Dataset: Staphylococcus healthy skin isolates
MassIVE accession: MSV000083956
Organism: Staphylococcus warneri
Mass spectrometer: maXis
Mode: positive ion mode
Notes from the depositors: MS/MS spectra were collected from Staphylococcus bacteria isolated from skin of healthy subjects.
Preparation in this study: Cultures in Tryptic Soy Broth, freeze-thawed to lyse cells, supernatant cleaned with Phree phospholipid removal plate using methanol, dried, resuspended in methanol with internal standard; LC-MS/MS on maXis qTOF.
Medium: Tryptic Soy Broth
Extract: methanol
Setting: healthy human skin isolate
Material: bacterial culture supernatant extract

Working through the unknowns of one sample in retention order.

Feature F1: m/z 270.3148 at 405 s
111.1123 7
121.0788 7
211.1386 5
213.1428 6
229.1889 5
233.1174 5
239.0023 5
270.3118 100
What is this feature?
Ion formula probably C18H40N+.

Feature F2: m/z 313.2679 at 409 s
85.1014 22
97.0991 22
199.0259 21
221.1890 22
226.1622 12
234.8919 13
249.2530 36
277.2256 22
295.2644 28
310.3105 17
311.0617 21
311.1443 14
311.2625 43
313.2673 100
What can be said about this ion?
Losses from the precursor: CH2O2 + H2O to 249.2530. Small ions: 85.1014 C6H13+.

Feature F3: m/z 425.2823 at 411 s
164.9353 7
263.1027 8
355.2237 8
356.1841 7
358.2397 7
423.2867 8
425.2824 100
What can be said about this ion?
Ion formula probably C22H42NaO6+. This ion alone may not settle the call.

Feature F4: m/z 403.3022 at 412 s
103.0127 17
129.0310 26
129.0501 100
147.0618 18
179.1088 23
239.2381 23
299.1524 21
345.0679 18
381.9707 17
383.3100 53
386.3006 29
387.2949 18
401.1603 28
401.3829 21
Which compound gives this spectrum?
Ion formula probably C22H43O6+. A better scan would help confirm this. Some main peaks are unassigned, so the spectrum may be mixed.

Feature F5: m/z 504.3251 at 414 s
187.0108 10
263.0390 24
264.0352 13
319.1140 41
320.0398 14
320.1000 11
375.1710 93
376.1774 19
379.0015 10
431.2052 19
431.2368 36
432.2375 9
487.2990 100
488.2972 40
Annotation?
Ion formula probably C29H47NO4P+.
Assigned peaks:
m/z 375.1710 C21H28O4P+
m/z 431.2368 C25H36O4P+
m/z 487.2990 C29H44O4P+
m/z 488.2972 C28H43NO4P+

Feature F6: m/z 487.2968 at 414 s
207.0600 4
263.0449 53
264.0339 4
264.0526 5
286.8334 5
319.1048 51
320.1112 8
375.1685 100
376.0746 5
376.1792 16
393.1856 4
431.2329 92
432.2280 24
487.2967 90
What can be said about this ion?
Tentatively CC(C)(C)c1cc2c(c(C(C)(C)C)c1)OP(=O)(O)Oc1c(cc(C(C)(C)C)cc1C(C)(C)C)C2 (C29H43O4P, [M+H]+). Class: Organic phosphoric acids and derivatives.
Chance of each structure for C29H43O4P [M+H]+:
CC(C)(C)c1cc2c(c(C(C)(C)C)c1)OP(=O)(O)Oc1c(cc(C(C)(C)C)cc1C(C)(C)C)C2 (0.54)
COP1(=O)Oc2c(cc(C(C)(C)C)cc2C(C)(C)C)-c2cc(C(C)(C)C)cc(C(C)(C)C)c2O1 (0.03)
CC(C)(C)c1cc(C(C)(C)C)c2cc1Cc1cc(c(C(C)(C)C)cc1C(C)(C)C)OP(=O)(O)O2 (0.03)
not listed (0.40)
Assigned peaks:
m/z 263.0449 C13H12O4P+
m/z 375.1685 C21H28O4P+
m/z 431.2329 C25H36O4P+
m/z 487.2967 C29H44O4P+ precursor

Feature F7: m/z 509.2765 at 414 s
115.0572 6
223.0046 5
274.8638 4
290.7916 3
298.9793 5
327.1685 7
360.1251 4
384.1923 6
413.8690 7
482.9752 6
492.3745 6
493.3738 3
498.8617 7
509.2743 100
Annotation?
Ion formula probably C29H43NaO4P+. This ion alone may not settle the call.

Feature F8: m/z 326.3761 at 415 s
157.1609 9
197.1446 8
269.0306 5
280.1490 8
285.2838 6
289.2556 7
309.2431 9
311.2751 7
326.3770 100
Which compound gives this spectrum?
Ion formula probably C22H48N+. A better scan would help confirm this.

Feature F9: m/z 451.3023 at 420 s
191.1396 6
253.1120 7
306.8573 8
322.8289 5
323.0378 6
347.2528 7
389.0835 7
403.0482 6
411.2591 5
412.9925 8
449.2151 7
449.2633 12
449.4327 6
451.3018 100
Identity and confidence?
Ion formula probably C24H44NaO6+. This ion alone may not settle the call.

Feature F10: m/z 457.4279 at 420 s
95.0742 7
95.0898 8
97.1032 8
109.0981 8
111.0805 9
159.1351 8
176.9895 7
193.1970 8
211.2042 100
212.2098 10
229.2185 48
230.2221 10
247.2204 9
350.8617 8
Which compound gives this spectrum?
Ion formula probably C28H57O4+. This ion alone may not settle the call.
Assigned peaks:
m/z 111.0805 C7H11O+
m/z 193.1970 C14H25+
m/z 211.2042 C14H27O+
m/z 229.2185 C14H29O2+

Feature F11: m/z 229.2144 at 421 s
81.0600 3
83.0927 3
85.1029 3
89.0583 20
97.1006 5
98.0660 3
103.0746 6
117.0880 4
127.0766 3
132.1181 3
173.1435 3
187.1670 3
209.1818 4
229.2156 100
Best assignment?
C14H29O2+; most likely C14H28O2 as [M+H]+. No structure assigned.

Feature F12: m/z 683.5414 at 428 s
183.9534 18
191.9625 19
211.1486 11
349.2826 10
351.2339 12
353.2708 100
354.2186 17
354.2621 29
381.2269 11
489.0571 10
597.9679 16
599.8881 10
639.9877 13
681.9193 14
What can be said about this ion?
Composition C38H76NaO8+; not identified further. A better scan would help confirm this.

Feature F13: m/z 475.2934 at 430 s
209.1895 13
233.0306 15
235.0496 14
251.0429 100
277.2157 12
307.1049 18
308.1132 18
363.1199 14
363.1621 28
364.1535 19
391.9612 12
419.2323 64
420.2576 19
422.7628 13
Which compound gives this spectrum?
Formula candidates: C30H39N2O3+ (60% of fragment height). Losses from the precursor: C4H8 to 419.2323.

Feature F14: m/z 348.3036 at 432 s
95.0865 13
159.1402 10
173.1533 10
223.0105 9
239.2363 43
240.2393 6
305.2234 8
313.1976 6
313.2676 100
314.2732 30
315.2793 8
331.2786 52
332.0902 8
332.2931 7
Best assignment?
Losses from the precursor: NH3 to 331.2786, H2O + NH3 to 313.2676. Small ions: 95.0865 C7H11+.

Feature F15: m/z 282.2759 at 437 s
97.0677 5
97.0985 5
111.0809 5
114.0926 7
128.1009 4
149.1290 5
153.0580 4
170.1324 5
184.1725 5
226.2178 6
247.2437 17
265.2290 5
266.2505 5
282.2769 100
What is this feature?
Composition C18H36NO+; not identified further. A better scan would help confirm this.
